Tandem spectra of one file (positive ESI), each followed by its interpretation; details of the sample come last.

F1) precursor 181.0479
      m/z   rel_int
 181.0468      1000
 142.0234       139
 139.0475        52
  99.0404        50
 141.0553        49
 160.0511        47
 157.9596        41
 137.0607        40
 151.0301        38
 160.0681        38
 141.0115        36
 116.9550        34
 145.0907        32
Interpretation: Ion formula probably C9H9O4+. May be an in-source fragment. Elutes at 2.9 min.

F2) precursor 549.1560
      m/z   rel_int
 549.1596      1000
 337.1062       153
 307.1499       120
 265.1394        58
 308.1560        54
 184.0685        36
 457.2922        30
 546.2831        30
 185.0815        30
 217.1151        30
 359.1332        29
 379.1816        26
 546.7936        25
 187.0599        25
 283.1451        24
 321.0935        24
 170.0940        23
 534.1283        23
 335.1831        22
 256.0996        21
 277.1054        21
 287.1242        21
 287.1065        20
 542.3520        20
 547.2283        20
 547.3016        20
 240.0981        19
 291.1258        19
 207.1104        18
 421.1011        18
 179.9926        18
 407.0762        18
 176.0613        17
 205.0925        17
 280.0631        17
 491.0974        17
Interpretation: Ion formula probably C24H30NaO13+. Another ion of the same compound would help confirm this. Elutes at 2.9 min.
Peak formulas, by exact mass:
- 185.0815 C9H13O4+
- 187.0599 C8H11O5+
- 549.1596 C24H30NaO13+ precursor

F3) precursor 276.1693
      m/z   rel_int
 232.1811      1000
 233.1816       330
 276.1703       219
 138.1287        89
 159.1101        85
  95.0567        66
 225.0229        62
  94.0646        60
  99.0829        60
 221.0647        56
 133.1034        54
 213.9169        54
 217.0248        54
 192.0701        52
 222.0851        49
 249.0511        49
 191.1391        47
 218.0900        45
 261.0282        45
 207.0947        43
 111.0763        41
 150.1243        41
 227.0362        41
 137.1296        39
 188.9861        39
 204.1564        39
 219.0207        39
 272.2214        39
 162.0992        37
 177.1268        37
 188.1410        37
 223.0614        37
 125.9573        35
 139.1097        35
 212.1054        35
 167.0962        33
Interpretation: Composition C15H22N3O2+; not identified further. This scan alone may not settle the call. Elutes at 2.9 min.
Possible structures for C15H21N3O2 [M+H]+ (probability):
- CCCCCc1cccn1C(Cc1cnc[nH]1)C(=O)O (in silico), p=10%
- not listed, p=90%
Peak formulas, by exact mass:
- 94.0646 C6H8N+
- 138.1287 C9H16N+
- 150.1243 C5H16N3O2+
- 218.0900 C11H12N3O2+
- 232.1811 C14H22N3+
- 276.1703 C15H22N3O2+ precursor

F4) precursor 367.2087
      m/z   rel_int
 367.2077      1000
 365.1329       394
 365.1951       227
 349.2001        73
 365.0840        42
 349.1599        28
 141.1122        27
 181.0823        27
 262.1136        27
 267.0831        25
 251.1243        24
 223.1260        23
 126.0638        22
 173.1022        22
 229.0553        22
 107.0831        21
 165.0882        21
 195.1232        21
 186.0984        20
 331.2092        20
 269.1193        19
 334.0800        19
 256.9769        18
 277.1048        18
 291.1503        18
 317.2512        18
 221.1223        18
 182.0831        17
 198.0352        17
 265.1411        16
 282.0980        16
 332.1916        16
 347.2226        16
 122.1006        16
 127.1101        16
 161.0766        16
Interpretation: Ion formula probably C20H31O6+. This scan alone may not settle the call. Elutes at 2.9 min.

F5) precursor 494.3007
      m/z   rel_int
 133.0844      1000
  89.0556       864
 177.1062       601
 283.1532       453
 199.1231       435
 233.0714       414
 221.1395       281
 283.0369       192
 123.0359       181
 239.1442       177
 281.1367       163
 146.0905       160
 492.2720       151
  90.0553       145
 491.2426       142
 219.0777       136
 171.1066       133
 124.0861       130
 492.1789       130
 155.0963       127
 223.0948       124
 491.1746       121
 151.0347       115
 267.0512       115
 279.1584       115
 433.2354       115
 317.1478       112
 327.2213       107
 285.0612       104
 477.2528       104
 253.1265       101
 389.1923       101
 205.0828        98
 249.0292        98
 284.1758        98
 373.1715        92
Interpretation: Fragments with one fitting formula: 146.0905 C5H12N3O2+, 90.0553 C3H8NO2+. Elutes at 2.9 min.

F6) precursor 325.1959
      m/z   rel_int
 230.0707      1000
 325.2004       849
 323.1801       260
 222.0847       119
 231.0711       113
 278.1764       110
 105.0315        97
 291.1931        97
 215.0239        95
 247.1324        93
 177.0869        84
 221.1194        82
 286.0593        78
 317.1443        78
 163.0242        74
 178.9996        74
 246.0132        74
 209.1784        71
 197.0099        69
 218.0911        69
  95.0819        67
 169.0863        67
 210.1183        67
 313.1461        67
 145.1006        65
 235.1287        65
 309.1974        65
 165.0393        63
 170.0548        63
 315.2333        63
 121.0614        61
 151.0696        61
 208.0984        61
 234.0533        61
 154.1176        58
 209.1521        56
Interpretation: Ion formula probably C16H30NaO5+. This scan alone may not settle the call. Elutes at 2.9 min.

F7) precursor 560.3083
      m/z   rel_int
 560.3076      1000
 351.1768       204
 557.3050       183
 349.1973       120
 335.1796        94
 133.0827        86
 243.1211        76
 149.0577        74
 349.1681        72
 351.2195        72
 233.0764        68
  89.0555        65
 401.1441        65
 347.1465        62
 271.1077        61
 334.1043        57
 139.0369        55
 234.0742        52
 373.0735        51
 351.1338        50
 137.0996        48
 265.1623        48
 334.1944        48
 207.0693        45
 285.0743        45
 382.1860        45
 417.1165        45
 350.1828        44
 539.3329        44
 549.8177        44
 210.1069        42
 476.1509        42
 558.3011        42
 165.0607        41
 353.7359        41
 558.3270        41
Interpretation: Ion formula probably C27H46NO11+. This scan alone may not settle the call. Elutes at 3.0 min.

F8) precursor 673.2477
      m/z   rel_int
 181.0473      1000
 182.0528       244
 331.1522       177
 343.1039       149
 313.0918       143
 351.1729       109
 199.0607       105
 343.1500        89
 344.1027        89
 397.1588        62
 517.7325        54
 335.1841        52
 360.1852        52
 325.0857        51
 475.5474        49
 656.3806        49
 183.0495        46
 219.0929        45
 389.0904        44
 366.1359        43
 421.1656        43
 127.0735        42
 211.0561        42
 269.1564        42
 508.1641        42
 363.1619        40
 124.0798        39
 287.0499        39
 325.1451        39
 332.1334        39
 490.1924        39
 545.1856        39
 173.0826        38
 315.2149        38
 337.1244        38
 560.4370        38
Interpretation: C34H41O14+; most likely C34H40O14 as [M+H]+. No structure assigned. Class: Tannins. This scan alone may not settle the call. Elutes at 3.0 min.
Peak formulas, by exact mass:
- 127.0735 C7H11O2+
- 181.0473 C9H9O4+
- 199.0607 C9H11O5+
- 269.1564 C11H25O7+
- 313.0918 C14H17O8+
- 325.0857 C22H13O3+
- 331.1522 C19H23O5+
- 335.1841 C19H27O5+
- 343.1039 C15H19O9+
- 351.1729 C26H23O+
- 363.1619 C16H27O9+
- 389.0904 C12H21O14+
- 397.1588 C23H25O6+

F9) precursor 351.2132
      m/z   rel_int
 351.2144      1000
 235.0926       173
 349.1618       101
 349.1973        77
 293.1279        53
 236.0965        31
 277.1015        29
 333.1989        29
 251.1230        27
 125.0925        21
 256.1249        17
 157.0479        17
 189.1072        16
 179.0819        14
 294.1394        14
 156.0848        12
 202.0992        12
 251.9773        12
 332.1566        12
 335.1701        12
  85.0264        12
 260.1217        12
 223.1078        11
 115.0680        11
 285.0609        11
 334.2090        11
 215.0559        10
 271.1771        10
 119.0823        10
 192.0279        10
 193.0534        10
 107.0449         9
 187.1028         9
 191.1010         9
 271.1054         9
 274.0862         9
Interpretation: Ion formula probably C20H31O5+. This scan alone may not settle the call. Elutes at 3.0 min.

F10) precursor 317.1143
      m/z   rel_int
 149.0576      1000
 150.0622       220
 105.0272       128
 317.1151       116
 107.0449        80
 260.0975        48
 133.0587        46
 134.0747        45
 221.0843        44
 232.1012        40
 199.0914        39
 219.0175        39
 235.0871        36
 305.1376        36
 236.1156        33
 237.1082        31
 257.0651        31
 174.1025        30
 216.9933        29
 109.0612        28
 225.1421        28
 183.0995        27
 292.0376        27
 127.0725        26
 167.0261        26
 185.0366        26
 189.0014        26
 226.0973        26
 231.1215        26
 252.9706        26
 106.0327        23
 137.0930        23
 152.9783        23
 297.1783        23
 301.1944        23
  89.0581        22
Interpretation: C19H18NaO3+; most likely C19H18O3 as [M+Na]+. No structure assigned. Another ion of the same compound would help confirm this. Elutes at 3.0 min.
Peak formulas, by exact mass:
- 107.0449 C5H8NaO+
- 317.1151 C19H18NaO3+ precursor

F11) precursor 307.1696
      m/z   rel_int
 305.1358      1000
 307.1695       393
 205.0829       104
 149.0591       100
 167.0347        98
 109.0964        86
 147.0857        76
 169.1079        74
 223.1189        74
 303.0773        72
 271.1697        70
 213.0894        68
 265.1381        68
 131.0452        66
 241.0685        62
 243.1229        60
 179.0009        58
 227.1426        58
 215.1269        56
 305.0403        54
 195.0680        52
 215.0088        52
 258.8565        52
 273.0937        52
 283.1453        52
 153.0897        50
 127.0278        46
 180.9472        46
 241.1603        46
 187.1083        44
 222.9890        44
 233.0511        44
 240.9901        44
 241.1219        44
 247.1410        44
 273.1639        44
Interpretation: Composition C21H23O2+; not identified further. This scan alone may not settle the call. Some main peaks are unassigned, so the spectrum may be mixed. Elutes at 3.0 min.

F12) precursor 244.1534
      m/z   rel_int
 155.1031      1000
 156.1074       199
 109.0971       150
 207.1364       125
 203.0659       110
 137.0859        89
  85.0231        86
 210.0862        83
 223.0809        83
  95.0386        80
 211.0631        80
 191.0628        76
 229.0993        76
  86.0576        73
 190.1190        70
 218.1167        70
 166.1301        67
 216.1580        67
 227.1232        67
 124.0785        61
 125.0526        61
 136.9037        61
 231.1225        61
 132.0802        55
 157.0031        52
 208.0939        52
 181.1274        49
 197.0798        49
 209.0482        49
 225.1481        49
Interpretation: Ion formula probably C12H22NO4+. This scan alone may not settle the call. Some main peaks are unassigned, so the spectrum may be mixed. Elutes at 3.1 min.

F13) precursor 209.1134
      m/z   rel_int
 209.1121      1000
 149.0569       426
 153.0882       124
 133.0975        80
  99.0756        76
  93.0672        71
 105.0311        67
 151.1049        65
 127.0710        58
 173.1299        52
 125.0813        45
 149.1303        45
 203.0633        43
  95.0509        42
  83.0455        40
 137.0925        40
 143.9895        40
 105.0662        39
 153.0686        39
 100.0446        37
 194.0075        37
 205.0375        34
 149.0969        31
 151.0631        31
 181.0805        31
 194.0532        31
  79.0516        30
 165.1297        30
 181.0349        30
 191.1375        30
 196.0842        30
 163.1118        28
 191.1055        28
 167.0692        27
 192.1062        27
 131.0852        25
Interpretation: Ion formula probably C10H18NaO3+. This scan alone may not settle the call. Elutes at 3.1 min.
Peak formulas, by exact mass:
- 83.0455 C3H8NaO+
- 105.0311 C5H6NaO+
- 127.0710 C5H12NaO2+
- 131.0852 C10H11+
- 137.0925 C7H14NaO+
- 149.0569 C7H10NaO2+
- 149.0969 C10H13O+
- 153.0882 C7H14NaO2+
- 209.1121 C10H18NaO3+ precursor

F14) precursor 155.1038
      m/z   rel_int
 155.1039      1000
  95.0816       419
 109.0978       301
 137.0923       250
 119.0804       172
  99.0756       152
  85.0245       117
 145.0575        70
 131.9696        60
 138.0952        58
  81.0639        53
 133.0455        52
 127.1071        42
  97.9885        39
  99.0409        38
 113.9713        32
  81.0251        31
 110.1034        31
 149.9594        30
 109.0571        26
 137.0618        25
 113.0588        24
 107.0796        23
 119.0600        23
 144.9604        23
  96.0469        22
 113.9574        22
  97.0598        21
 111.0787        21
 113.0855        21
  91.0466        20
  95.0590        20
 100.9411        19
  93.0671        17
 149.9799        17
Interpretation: Neutral losses: H2O to 137.0923, CH2O2 to 109.0978, C2H4O2 to 95.0816. Formula candidates: C7H16NaO2+ (score 0.11, explains 39%). Elutes at 3.1 min.

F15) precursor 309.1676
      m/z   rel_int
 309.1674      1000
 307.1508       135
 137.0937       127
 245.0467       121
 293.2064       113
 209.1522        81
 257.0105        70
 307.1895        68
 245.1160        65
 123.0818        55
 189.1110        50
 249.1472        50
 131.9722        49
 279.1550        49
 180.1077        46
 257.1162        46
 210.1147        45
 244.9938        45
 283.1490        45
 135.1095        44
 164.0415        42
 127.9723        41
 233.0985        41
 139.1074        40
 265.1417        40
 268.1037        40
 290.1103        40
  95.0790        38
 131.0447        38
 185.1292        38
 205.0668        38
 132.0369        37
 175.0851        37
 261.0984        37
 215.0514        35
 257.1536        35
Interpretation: Ion formula probably C17H25O5+. This spectrum alone may not be enough to confirm it. Elutes at 3.1 min.

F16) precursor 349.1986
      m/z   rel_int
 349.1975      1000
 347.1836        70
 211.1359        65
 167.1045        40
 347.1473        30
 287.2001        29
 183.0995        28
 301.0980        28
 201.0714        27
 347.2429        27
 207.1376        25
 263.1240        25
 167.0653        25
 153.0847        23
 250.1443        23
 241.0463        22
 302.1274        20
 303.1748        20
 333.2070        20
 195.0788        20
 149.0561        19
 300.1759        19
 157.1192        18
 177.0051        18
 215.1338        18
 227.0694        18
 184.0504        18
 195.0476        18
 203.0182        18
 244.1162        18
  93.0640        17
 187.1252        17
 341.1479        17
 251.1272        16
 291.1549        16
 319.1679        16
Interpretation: Composition C20H29O5+; not identified further. This scan alone may not settle the call. Elutes at 3.1 min.

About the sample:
Sample origin: Homo sapiens
Mass spectrometer: maXis
Material: skin
Clinical group: healthy
Data set: DrugMetabolism
